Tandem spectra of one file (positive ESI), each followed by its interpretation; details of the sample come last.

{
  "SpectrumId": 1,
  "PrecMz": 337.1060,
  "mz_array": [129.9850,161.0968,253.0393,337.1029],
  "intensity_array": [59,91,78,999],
  "assignment": ["","C11H13O+ (loss of C7H5NaO4)","","C18H18NaO5+ precursor"]
}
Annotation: [M+Na]+ of C18H18O5, probably Diethylene glycol dibenzoate, O=C(OCCOCCOC(=O)c1ccccc1)c1ccccc1. Another ion of the same compound would help confirm this. Observed at 9.8 min.

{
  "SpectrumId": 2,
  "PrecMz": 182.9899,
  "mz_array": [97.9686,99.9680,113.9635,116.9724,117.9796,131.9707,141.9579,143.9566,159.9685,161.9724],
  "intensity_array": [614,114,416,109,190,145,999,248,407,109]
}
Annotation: Likely inorganic or metal-containing ion. Observed at 10.0 min.

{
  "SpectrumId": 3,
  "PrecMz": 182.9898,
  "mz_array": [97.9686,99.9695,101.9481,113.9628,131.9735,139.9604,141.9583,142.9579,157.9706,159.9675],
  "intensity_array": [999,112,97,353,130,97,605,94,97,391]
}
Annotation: Likely inorganic or metal-containing ion. Observed at 10.0 min.

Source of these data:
Species: Homo sapiens
Instrument: maXis
Sample metadata: material: skin swab
Title: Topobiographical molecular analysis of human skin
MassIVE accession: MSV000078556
